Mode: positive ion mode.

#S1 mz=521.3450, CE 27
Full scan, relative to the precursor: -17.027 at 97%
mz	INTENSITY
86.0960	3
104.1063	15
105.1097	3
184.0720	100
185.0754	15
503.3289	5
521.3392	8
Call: A weak lead: LPC 18:2, C26H50NO7P, [M+H]+. The selected precursor is its M+1 isotope peak. It comes off at 207 s.

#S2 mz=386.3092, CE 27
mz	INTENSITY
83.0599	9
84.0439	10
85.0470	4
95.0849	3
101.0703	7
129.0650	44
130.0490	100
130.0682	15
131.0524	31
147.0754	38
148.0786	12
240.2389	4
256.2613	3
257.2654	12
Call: Likely Gln-C16:0, CCCCCCCCCCCCCCCC(=O)NC(CCC(N)=O)C(=O)O or a close isomer (C21H40N2O4, [M+H]+). Class: Carboxylic acids and derivatives. The selected precursor is its M+1 isotope peak. It comes off at 207 s.

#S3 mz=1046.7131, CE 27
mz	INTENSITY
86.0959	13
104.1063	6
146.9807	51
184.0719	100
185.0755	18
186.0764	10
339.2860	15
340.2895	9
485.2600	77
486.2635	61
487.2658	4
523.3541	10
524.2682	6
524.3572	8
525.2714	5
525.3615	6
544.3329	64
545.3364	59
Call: Small ions: 104.1063 C5H14NO+, 86.0959 C5H12N+. No formula scored well. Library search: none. The spectrum may be mixed. It comes off at 207 s.

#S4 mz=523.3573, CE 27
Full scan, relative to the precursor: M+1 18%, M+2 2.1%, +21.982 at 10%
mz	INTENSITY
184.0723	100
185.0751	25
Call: The ion is C26H53NO7P+. Class: Glycerophospholipids. The selected precursor is its M+1 isotope peak. It comes off at 208 s.

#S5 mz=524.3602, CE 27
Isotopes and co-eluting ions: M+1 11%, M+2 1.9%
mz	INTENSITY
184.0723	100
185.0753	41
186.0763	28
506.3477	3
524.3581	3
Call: Best ion formula, uncertain: C26H53NO7P+. Class: Glycerophospholipids. The selected precursor is its M+2 isotope peak. It comes off at 208 s.

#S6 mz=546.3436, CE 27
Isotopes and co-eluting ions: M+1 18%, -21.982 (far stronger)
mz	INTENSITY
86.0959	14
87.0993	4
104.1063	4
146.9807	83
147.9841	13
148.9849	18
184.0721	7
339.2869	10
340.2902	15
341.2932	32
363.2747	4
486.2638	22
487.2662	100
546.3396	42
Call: Best ion formula, uncertain: C26H52NNaO7P+. The selected precursor is its M+2 isotope peak. It comes off at 208 s.

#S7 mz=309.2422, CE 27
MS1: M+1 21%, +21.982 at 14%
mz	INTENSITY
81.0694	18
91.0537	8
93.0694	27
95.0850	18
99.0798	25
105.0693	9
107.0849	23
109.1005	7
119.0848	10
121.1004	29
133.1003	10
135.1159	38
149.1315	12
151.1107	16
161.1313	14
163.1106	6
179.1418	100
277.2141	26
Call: Likely the lipid FA 18:3;O methyl ester (C19H32O3, [M+H]+). It comes off at 209 s.
Fragment ions: 81.0694 C6H9+; 91.0537 C7H7+; 93.0694 C7H9+; 95.0850 C7H11+; 99.0798 C6H11O+; 105.0693 C8H9+; 107.0849 C8H11+; 109.1005 C8H13+; 119.0848 C9H11+ loss of C10H22O3; 121.1004 C9H13+ loss of C10H20O3; 133.1003 C10H13+ loss of C9H20O3; 135.1159 C10H15+ loss of C9H18O3; 149.1315 C11H17+ loss of C8H16O3; 151.1107 C10H15O+ loss of C9H18O2; 161.1313 C12H17+ loss of C7H16O3; 163.1106 C11H15O+ loss of C8H18O2; 179.1418 C12H19O+ loss of C7H14O2; 277.2141 C18H29O2+ loss of CH4O

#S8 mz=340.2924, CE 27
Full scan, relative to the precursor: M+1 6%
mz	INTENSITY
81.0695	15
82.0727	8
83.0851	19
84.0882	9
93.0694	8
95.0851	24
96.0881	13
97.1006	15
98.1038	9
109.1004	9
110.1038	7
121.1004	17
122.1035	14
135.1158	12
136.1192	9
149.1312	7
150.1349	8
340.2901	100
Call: Lipid MG 18:1 (C21H40O4, [M+H-H2O]+); chains and positions are not fixed. The selected precursor is its M+1 isotope peak. It comes off at 209 s.

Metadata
Organism: Helicoverpa armigera
Instrument: Thermo Fusion Tribrid Orbitrap
Run details: time: early response (0.5-6 h); treatment: artificial diet (control); medium: artificial diet; method: positive mode; material: whole larvae; sample source: Early
Data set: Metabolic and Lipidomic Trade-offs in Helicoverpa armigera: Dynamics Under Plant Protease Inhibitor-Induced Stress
